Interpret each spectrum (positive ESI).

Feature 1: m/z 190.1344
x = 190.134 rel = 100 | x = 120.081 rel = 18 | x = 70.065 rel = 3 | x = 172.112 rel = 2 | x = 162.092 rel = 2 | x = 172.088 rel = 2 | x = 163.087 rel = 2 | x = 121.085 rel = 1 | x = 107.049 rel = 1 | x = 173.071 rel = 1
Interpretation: Composition C11H16N3+; not identified further. This scan alone may not settle the call. Retention 2.2 min.
Fragment ions: 70.065 = C4H8N+; 120.081 = C8H10N+ (C3H6N2 lost); 190.134 = precursor

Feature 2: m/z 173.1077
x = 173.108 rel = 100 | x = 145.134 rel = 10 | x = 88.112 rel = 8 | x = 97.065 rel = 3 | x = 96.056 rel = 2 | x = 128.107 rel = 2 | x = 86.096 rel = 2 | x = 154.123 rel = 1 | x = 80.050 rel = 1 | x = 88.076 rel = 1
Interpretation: Composition C11H13N2+; not identified further. This scan alone may not settle the call. Retention 2.2 min.

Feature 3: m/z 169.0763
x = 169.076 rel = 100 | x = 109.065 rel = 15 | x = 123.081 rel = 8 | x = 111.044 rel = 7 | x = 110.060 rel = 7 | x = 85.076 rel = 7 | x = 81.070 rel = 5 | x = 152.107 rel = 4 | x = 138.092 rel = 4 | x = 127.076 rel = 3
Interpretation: By mass alone: 81.070 C6H9+. Retention 2.3 min.

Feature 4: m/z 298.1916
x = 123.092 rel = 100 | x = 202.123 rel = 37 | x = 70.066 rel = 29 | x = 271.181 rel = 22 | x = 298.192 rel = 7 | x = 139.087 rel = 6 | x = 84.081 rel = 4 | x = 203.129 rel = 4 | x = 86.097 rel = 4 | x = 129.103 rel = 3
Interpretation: Tentative composition C18H24N3O+. Retention 2.3 min.
Fragment ions: 70.066 = C4H8N+; 84.081 = C5H10N+; 123.092 = C7H11N2+; 139.087 = C7H11N2O+; 202.123 = C13H16NO+ (C5H8N2 lost); 271.181 = C17H23N2O+ (HCN lost); 298.192 = precursor

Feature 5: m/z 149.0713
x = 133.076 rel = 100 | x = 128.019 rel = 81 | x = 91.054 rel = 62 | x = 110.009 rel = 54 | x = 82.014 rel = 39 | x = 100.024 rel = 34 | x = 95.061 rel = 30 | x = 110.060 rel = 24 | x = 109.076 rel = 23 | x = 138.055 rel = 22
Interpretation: Tentative composition C8H9N2O+. Much of the strong signal is not assigned to this ion. Retention 2.4 min.

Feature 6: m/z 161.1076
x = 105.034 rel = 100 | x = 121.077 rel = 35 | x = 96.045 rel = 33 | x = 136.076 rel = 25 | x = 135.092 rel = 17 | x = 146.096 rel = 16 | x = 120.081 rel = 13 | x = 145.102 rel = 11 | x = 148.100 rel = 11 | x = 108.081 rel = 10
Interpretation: Tentative composition C10H13N2+. This scan alone may not settle the call. Much of the strong signal is not assigned to this ion. Retention 2.3 min.

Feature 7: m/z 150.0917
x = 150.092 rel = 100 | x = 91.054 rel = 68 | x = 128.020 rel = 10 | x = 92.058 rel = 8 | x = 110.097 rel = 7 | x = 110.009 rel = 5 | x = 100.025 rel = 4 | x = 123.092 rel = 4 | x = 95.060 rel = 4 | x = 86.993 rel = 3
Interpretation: Ion C9H12NO+, likely [M+H]+ of C9H11NO; structure open. Retention 2.3 min.
Structure candidates for C9H11NO [M+H]+, most likely first: N-Methyl-2-phenylacetamide, CNC(=O)Cc1ccccc1 (0.07); N-benzylacetamide, CC(=O)NCc1ccccc1 (0.07); something else (0.86)
Fragment ions: 91.054 = C7H7+ (C2H5NO lost); 150.092 = precursor

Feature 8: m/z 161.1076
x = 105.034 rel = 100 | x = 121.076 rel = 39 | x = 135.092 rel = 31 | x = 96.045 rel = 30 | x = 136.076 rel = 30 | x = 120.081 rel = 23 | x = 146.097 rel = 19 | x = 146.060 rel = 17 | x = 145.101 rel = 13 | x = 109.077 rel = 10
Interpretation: Tentative composition C10H13N2+. This scan alone may not settle the call. Much of the strong signal is not assigned to this ion. Retention 2.3 min.

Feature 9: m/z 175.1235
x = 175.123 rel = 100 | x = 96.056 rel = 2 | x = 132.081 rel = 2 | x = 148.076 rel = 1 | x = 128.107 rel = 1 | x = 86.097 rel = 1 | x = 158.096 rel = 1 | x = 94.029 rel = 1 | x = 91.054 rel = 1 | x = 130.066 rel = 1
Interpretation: Composition C11H15N2+; not identified further. Retention 2.2 min.
Fragment ions: 86.097 = C5H12N+ (C6H3N lost); 91.054 = C7H7+ (C4H8N2 lost); 130.066 = C9H8N+ (C2H7N lost); 132.081 = C9H10N+ (C2H5N lost); 158.096 = C11H12N+ (NH3 lost); 175.123 = precursor

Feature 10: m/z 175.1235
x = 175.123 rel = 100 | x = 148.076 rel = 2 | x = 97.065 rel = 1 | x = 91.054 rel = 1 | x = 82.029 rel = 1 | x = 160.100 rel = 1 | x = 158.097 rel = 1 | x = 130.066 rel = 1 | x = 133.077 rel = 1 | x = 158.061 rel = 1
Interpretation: Tentative composition C11H15N2+. Retention 2.2 min.
Fragment ions: 91.054 = C7H7+ (C4H8N2 lost); 130.066 = C9H8N+ (C2H7N lost); 133.077 = C8H9N2+ (C3H6 lost); 158.097 = C11H12N+ (NH3 lost); 160.100 = C10H12N2+•; 175.123 = precursor

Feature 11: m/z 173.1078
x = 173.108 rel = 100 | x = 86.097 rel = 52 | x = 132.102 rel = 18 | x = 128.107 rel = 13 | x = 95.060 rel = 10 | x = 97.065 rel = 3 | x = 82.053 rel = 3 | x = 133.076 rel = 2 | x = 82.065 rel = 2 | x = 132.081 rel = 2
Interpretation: Tentative composition C11H13N2+. Retention 2.4 min.

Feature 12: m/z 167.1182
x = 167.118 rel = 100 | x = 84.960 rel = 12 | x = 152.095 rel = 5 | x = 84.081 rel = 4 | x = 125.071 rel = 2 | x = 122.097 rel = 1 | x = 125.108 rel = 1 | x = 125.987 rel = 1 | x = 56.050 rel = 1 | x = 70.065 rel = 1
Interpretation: Ion C9H15N2O+, likely [M+H]+ of C9H14N2O; structure open. Retention 2.2 min.

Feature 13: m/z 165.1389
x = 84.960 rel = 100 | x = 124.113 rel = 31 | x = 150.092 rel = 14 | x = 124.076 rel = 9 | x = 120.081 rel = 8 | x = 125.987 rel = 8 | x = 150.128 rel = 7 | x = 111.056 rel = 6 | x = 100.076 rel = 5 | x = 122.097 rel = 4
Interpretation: Tentative composition C10H17N2+. This scan alone may not settle the call. Much of the strong signal is not assigned to this ion. Retention 2.3 min.

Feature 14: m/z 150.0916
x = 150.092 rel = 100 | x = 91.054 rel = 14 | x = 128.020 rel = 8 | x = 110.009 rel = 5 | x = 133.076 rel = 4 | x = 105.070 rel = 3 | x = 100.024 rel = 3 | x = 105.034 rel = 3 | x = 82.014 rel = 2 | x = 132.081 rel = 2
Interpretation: Ion C9H12NO+, likely [M+H]+ of C9H11NO; structure open. Retention 2.4 min.

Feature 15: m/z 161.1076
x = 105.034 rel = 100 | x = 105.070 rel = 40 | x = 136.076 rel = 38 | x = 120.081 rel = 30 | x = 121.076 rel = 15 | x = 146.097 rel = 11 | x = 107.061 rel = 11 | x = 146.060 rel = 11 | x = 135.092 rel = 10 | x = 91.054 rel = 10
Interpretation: Tentative composition C10H13N2+. Much of the strong signal is not assigned to this ion. Retention 2.2 min.

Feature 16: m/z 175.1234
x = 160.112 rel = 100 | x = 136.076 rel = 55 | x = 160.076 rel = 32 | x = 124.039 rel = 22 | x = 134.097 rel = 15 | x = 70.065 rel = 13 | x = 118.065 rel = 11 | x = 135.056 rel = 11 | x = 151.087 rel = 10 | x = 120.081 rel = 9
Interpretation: Tentative composition C11H15N2+. Retention 2.3 min.

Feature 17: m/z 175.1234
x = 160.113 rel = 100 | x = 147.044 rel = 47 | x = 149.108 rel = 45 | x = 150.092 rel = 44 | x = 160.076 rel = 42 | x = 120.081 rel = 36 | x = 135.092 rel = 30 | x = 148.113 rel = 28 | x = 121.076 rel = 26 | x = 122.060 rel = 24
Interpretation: Tentative composition C11H15N2+. This scan alone may not settle the call. Retention 2.2 min.

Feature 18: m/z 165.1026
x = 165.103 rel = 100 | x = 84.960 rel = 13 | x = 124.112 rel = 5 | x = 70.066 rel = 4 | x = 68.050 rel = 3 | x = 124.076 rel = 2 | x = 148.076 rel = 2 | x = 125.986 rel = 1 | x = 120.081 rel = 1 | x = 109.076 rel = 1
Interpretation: Tentative composition C9H13N2O+. Retention 2.2 min.

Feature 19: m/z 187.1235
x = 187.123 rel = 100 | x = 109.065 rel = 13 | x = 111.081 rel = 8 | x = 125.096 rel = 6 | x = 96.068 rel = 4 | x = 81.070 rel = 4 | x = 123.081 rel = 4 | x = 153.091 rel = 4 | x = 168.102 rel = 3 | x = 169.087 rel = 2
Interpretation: Tentative composition C12H15N2+. This ion alone may not settle the call. Retention 2.3 min.

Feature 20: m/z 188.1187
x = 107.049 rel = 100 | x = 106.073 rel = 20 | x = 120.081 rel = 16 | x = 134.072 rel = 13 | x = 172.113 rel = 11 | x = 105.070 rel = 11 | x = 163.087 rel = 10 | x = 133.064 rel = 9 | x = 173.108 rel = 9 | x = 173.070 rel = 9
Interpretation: By mass alone: 173.108 C11H13N2+, 134.072 C7H8N3+, 120.081 C8H10N+, 105.070 C8H9+. Possible markers: 120.081 (phenylalanine immonium). Retention 2.3 min.

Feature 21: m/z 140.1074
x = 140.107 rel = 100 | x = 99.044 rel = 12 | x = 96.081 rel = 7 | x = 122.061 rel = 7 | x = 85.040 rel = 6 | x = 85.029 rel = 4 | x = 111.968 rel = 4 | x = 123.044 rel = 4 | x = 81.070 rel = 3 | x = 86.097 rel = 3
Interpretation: Tentative composition C8H14NO+. Retention 2.4 min.
Fragment ions: 81.070 = C6H9+ (C2H5NO lost); 86.097 = C5H12N+ (C3H2O lost); 96.081 = C6H10N+ (C2H4O lost); 140.107 = precursor

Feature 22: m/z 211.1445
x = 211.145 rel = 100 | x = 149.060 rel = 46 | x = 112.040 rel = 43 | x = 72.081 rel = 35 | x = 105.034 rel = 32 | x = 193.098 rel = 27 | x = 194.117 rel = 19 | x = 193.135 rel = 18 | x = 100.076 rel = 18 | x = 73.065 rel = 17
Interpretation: Composition C11H19N2O2+; not identified further. Retention 2.3 min.
Fragment ions: 72.081 = C4H10N+; 73.065 = C4H9O+; 100.076 = C5H10NO+; 105.034 = C7H5O+; 112.040 = C5H6NO2+ (C6H13N lost); 193.135 = C11H17N2O+ (H2O lost); 194.117 = C11H16NO2+ (NH3 lost); 211.145 = precursor

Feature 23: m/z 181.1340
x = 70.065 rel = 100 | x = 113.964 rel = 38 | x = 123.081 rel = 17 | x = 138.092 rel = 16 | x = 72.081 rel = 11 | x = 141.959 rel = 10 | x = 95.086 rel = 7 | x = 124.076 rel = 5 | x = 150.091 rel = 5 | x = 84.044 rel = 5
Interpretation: Tentative composition C10H17N2O+. Retention 2.3 min.
Fragment ions: 70.065 = C4H8N+; 72.081 = C4H10N+; 84.044 = C4H6NO+ (C6H11N lost); 95.086 = C7H11+ (C3H6N2O lost); 123.081 = C8H11O+ (C2H6N2 lost); 124.076 = C7H10NO+ (C3H7N lost); 138.092 = C8H12NO+ (C2H5N lost); 150.091 = C9H12NO+ (CH5N lost)

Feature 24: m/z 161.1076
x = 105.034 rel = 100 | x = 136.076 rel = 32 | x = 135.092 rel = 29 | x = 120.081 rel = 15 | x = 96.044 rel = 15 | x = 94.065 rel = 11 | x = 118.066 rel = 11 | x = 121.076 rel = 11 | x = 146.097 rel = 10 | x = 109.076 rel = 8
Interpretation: Composition C10H13N2+; not identified further. This ion alone may not settle the call. Much of the strong signal is not assigned to this ion. Retention 2.4 min.

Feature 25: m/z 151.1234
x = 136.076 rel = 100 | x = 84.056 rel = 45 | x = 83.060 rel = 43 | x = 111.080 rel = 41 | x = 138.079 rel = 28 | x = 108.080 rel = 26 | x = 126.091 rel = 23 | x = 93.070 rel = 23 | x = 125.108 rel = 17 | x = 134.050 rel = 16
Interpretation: Composition C9H15N2+; not identified further. This scan alone may not settle the call. Much of the strong signal is not assigned to this ion. Retention 2.1 min.

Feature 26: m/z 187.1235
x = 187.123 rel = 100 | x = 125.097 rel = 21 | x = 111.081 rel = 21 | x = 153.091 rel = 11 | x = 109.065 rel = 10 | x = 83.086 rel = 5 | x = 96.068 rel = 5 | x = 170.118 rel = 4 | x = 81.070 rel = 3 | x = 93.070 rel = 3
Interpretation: By mass alone: 93.070 C7H9+, 83.086 C6H11+, 81.070 C6H9+. Retention 2.3 min.

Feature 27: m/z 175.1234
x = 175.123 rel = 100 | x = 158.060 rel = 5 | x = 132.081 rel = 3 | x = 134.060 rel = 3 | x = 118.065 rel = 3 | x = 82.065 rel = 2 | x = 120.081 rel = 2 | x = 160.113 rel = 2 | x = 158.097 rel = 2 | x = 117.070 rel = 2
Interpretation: Ion C11H15N2+, likely [M+H]+ of C11H14N2; structure open. Retention 2.2 min.
Structure candidates for C11H14N2 [M+H]+, most likely first: 2,3,4,4a,9,9a-hexahydro-1H-pyrido[3,4-b]indole, c1ccc2c(c1)NC1CNCCC21 (0.10); 2,3,3a,4,5,9b-hexahydro-1H-pyrrolo[3,4-c]quinoline, c1ccc2c(c1)NCC1CNCC21 (0.07); 1,2,3,5,6,7-hexahydrodicyclopenta[b,e]pyridin-8-amine, Nc1c2c(nc3c1CCC3)CCC2 (0.06); something else (0.77)
Fragment ions: 82.065 = C5H8N+ (C6H7N lost); 117.070 = C9H9+ (C2H6N2 lost); 118.065 = C8H8N+ (C3H7N lost); 120.081 = C8H10N+ (C3H5N lost); 132.081 = C9H10N+ (C2H5N lost); 158.097 = C11H12N+ (NH3 lost); 175.123 = precursor

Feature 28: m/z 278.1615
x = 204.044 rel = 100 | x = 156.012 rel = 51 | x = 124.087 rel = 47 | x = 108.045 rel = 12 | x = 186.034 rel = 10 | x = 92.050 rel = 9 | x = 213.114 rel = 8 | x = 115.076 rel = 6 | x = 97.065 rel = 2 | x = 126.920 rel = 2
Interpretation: Tentative composition C12H24NO6+. This scan alone may not settle the call. Much of the strong signal is not assigned to this ion. Retention 2.4 min.

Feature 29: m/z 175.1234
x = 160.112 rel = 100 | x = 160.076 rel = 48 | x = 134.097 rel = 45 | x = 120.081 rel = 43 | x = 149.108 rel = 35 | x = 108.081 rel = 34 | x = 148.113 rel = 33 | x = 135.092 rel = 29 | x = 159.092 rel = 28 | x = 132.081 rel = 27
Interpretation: Composition C11H15N2+; not identified further. This scan alone may not settle the call. Retention 2.3 min.
Fragment ions: 108.081 = C7H10N+ (C4H5N lost); 120.081 = C8H10N+ (C3H5N lost); 132.081 = C9H10N+ (C2H5N lost); 134.097 = C9H12N+ (C2H3N lost); 135.092 = C8H11N2+ (C3H4 lost); 148.113 = C10H14N+ (HCN lost); 149.108 = C9H13N2+ (C2H2 lost); 159.092 = C10H11N2+ (CH4 lost)

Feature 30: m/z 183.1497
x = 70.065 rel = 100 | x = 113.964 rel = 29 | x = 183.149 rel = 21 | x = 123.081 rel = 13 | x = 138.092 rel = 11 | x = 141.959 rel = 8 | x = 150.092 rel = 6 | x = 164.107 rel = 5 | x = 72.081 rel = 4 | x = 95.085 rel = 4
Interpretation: Tentative composition C10H19N2O+. Retention 2.3 min.
Fragment ions: 70.065 = C4H8N+; 72.081 = C4H10N+; 95.085 = C7H11+ (C3H8N2O lost); 123.081 = C8H11O+ (C2H8N2 lost); 138.092 = C8H12NO+ (C2H7N lost); 183.149 = precursor

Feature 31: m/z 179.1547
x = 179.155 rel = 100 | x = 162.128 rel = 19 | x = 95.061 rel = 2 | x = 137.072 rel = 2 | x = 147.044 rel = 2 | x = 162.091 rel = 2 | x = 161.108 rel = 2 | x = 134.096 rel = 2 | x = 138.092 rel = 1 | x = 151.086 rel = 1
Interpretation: Tentative composition C11H19N2+. Retention 2.2 min.
Fragment ions: 95.061 = C5H7N2+ (C6H12 lost); 134.096 = C9H12N+ (C2H7N lost); 162.128 = C11H16N+ (NH3 lost); 179.155 = precursor

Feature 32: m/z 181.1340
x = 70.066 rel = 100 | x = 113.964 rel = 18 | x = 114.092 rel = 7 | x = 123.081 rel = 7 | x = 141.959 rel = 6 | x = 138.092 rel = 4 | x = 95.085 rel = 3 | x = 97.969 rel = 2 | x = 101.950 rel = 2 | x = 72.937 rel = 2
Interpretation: Tentative composition C10H17N2O+. Retention 2.2 min.
Fragment ions: 70.066 = C4H8N+; 114.092 = C6H12NO+ (C4H5N lost); 123.081 = C8H11O+ (C2H6N2 lost); 138.092 = C8H12NO+ (C2H5N lost)

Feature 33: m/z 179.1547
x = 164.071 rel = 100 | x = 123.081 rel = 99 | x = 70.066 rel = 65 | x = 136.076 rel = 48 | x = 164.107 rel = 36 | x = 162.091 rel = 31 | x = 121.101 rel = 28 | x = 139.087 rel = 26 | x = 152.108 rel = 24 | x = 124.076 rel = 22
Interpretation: Composition C11H19N2+; not identified further. This scan alone may not settle the call. Much of the strong signal is not assigned to this ion. Retention 2.3 min.

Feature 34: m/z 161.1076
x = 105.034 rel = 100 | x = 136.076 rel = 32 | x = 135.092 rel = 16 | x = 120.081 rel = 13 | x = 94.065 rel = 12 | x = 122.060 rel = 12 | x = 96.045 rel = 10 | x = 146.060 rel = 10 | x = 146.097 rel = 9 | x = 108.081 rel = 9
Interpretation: Composition C10H13N2+; not identified further. This ion alone may not settle the call. Much of the strong signal is not assigned to this ion. Retention 2.4 min.

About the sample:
Sample origin: Homo sapiens
Acquired on: Q Exactive
Treatment: hydrogen peroxide bleaching
Material: tooth crown (enamel and dentin)
Method: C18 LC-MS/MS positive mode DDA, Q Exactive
Project: phase 3 300 human teeth samples
